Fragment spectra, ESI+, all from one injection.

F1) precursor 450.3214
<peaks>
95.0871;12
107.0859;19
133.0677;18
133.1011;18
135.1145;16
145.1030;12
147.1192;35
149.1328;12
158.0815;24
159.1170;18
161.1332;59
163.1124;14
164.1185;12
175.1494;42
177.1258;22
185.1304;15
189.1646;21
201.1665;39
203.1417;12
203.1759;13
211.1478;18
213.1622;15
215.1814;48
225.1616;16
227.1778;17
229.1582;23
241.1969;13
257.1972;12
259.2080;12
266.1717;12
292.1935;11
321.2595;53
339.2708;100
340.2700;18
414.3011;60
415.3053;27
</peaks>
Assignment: Ion formula C26H44NO5+; adduct and structure open. A better scan would help confirm this. RT = 446 s

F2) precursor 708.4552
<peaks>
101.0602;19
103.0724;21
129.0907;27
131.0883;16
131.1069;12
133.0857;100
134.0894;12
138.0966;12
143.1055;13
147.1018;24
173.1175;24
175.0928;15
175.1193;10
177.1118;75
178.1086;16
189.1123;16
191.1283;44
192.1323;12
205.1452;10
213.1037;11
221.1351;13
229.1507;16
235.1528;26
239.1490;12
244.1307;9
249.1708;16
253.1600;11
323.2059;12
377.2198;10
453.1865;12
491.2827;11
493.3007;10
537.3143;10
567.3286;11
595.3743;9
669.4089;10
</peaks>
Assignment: Small ions: 173.1175 C9H17O3+, 147.1018 C7H15O3+, 131.1069 C7H15O2+, 101.0602 C5H9O2+. RT = 449 s

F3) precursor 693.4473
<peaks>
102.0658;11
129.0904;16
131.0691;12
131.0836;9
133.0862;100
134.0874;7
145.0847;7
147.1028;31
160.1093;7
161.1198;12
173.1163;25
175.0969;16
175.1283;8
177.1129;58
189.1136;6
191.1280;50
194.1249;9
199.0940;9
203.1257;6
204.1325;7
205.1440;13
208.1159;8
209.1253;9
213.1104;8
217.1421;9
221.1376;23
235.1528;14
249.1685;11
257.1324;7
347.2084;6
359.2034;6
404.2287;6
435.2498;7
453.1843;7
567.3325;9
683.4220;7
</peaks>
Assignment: Small ions: 133.0862 C6H13O3+, 102.0658 C3H8N3O+. RT = 452 s

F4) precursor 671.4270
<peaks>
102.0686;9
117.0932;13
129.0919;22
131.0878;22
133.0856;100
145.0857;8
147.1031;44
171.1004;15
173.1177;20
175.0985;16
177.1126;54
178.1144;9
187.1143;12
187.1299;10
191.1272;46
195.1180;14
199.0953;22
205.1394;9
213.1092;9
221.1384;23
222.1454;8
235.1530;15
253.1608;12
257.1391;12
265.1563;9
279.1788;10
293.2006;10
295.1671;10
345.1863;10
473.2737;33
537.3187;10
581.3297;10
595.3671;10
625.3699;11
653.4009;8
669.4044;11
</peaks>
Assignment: Small ions: 173.1177 C9H17O3+, 129.0919 C7H13O2+. RT = 452 s

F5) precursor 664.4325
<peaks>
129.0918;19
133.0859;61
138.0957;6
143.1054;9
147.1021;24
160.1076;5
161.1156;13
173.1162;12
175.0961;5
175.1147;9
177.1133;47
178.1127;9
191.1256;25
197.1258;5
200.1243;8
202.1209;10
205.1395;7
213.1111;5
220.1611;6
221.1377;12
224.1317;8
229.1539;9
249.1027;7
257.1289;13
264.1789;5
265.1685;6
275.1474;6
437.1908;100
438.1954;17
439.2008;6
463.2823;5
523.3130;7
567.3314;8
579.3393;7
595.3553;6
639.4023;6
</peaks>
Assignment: Small ions: 160.1076 C6H14N3O2+, 147.1021 C7H15O3+, 129.0918 C7H13O2+. RT = 453 s

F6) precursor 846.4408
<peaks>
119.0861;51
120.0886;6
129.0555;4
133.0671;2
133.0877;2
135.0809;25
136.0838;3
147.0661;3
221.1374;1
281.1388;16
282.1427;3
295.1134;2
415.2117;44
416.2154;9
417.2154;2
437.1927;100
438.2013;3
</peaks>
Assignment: Small ions: 135.0809 C9H11O+, 119.0861 C9H11+. RT = 455 s

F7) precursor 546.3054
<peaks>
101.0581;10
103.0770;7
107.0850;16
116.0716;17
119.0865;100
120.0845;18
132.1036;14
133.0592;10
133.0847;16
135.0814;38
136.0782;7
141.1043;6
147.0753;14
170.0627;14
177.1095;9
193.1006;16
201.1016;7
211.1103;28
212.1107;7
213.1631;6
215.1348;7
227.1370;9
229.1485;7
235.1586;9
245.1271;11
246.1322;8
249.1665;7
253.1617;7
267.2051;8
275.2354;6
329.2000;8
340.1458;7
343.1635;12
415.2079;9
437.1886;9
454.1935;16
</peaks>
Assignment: Best ion formula, uncertain: C30H44NO8+. A better scan would help confirm this. RT = 457 s.
Fragment ions: 343.1635 = C16H25NO7+•; 213.1631 = C16H21+; 193.1006 = C15H13+; 135.0814 = C9H11O+; 119.0865 = C9H11+; 107.0850 = C8H11+

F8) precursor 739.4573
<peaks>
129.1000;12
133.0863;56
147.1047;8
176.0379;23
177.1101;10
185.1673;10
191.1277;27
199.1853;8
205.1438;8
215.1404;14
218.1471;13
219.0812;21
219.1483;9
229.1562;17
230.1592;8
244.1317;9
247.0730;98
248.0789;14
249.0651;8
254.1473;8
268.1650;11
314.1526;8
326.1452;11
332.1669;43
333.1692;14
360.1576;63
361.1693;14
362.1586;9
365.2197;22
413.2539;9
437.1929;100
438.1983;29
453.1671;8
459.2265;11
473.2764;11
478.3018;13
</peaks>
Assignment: Small ions: 133.0863 C6H13O3+. RT = 458 s

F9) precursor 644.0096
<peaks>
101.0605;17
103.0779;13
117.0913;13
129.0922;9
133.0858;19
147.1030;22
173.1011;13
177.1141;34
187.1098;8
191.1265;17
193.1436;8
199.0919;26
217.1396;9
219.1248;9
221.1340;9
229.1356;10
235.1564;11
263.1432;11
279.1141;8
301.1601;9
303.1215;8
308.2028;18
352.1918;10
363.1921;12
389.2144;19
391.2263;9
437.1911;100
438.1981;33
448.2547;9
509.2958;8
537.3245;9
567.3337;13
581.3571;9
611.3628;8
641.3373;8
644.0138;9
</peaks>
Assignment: Small ions: 117.0913 C6H13O2+, 101.0605 C5H9O2+. RT = 458 s

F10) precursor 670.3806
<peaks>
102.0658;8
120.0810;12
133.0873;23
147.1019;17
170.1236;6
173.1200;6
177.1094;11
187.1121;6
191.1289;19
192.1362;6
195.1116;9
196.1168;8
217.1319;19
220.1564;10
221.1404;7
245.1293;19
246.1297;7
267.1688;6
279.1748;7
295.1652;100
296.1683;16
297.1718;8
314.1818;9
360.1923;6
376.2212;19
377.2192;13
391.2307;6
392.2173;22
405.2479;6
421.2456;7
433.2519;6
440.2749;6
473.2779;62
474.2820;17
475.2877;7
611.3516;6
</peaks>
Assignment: Likely formula C35H51N5O8 ([M+H]+, ion C35H52N5O8+). Class: Polypeptides. A better scan would help confirm this. RT = 461 s.
Fragment ions: 440.2749 = C22H38N3O6+; 433.2519 = C32H33O+; 421.2456 = C21H33N4O5+; 405.2479 = C20H37O8+; 392.2173 = C20H30N3O5+; 360.1923 = C19H26N3O4+; 295.1652 = C15H23N2O4+; 279.1748 = C20H23O+; 245.1293 = C14H17N2O2+; 220.1564 = C11H18N5+; 187.1121 = C13H15O+; 147.1019 = C7H15O3+; 120.0810 = C8H10N+; 102.0658 = C3H8N3O+

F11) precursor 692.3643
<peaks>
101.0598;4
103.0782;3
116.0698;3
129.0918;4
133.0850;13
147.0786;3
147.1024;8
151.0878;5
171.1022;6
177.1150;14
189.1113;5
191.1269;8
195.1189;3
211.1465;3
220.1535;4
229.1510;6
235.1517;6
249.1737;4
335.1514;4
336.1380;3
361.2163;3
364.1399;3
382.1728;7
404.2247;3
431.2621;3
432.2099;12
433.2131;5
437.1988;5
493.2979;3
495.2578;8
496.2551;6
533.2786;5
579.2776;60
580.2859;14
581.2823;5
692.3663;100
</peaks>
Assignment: Likely formula C35H51N5O8 ([M+Na]+, ion C35H51N5NaO8+). Class: Polypeptides. Another ion of the same compound would help confirm this. RT = 462 s.
Fragment ions: 692.3663 = C35H51N5NaO8+ (precursor); 580.2859 = C29H41N4NaO7+•; 579.2776 = C29H40N4NaO7+; 495.2578 = C25H36N4NaO5+; 493.2979 = C32H37N4O+; 361.2163 = C25H29O2+; 220.1535 = C9H19N5Na+; 191.1269 = C8H16N4Na+; 189.1113 = C8H14N4Na+; 171.1022 = C9H15O3+; 151.0878 = C8H11N2O+; 147.1024 = C7H15O3+; 147.0786 = C8H12NaO+; 129.0918 = C7H13O2+; 116.0698 = C5H10NO2+; 101.0598 = C5H9O2+

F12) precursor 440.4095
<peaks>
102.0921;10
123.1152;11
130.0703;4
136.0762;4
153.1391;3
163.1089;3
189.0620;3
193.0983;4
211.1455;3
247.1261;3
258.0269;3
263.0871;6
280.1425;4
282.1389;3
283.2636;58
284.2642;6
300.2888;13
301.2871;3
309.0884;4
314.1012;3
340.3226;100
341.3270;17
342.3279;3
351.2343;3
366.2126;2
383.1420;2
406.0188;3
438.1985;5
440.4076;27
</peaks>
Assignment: Likely formula C27H53NO3 ([M+H]+, ion C27H54NO3+). A better scan would help confirm this. RT = 468 s.
Fragment ions: 440.4076 = C27H54NO3+ (precursor); 340.3226 = C21H42NO2+; 300.2888 = C18H38NO2+; 283.2636 = C18H35O2+; 102.0921 = C5H12NO+
Possible structures for C27H53NO3 [M+H]+ (probability): CCCCCCCCCCCCCCCC(=O)OCCN1C(C)(C)CC(O)CC1(C)C (in silico) (0.18); none of these (0.82)

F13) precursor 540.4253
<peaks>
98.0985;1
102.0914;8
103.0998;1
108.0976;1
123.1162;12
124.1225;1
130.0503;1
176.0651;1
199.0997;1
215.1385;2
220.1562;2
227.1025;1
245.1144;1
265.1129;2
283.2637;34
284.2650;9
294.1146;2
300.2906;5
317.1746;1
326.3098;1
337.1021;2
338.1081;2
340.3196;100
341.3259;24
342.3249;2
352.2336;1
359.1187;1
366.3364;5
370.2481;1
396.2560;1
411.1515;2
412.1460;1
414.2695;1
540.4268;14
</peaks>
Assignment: Best ion formula, uncertain: C31H58NO6+. A better scan would help confirm this. RT = 478 s

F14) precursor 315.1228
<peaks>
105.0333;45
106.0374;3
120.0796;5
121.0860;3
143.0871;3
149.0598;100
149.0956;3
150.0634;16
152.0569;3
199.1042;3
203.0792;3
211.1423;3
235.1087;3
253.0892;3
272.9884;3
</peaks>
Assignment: Likely Diethylene glycol dibenzoate, O=C(OCCOCCOC(=O)c1ccccc1)c1ccccc1 (C18H18O5, [M+H]+). A better scan would help confirm this. RT = 478 s.
Fragment ions: 149.0598 = C9H9O2+ (*CCOC(=O)c1ccccc1); 105.0333 = C7H5O+ benzoyl
Possible structures for C18H18O5 [M+H]+ (probability): Diethylene glycol dibenzoate, O=C(OCCOCCOC(=O)c1ccccc1)c1ccccc1 (0.72); 2-[2-(2-benzoyloxyethoxy)ethyl]benzoic acid, O=C(OCCOCCc1ccccc1C(=O)O)c1ccccc1 (0.06); none of these (0.22)

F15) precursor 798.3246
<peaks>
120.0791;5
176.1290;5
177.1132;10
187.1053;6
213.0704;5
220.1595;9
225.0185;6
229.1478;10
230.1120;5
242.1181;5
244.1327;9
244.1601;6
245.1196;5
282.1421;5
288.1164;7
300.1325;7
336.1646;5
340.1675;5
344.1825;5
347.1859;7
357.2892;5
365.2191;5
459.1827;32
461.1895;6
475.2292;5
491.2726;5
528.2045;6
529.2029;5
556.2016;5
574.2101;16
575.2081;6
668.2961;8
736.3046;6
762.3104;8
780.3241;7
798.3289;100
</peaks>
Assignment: Best ion formula, uncertain: C35H49N7NaO13+. Another ion of the same compound would help confirm this. RT = 485 s.
Fragment ions: 798.3289 = C35H49N7NaO13+ (precursor); 736.3046 = C34H45N6NaO11+•; 668.2961 = C33H42N5O10+; 300.1325 = C14H19N3NaO3+; 244.1327 = C15H18NO2+; 242.1181 = C15H16NO2+; 187.1053 = C6H16N2NaO3+; 176.1290 = C8H18NO3+; 120.0791 = C6H11NNa+

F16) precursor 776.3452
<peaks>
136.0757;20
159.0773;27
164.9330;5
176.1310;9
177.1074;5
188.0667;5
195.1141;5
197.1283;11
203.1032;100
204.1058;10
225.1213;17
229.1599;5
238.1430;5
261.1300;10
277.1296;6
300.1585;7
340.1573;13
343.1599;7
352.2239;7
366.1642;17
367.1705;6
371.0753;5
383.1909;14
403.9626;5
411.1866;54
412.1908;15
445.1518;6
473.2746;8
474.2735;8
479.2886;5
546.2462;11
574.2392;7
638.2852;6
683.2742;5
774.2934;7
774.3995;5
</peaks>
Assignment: Likely formula C35H49N7O13 ([M+H]+, ion C35H50N7O13+). A better scan would help confirm this. RT = 487 s.
Fragment ions: 638.2852 = C32H40N5O9+; 574.2392 = C28H36N3O10+; 546.2462 = C27H36N3O9+; 383.1909 = C16H31O10+; 343.1599 = C13H27O10+; 261.1300 = C8H17N6O4+; 229.1599 = C16H21O+; 203.1032 = C8H15N2O4+; 197.1283 = C10H17N2O2+; 188.0667 = C6H10N3O4+; 159.0773 = C6H11N2O3+; 136.0757 = C8H10NO+

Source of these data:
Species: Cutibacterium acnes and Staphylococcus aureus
Mass spectrometer: maXis
Study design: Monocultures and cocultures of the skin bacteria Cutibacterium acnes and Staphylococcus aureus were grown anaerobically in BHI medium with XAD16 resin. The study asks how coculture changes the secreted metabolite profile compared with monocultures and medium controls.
This injection: method: C18 reversed phase, maXis Q-TOF, ESI positive; strain: KPA171202 and JE2; material: culture XAD16 extract; setting: anaerobic; medium: BHI with XAD16; treatment: coculture; extract: methanol-water (4:1)
Title: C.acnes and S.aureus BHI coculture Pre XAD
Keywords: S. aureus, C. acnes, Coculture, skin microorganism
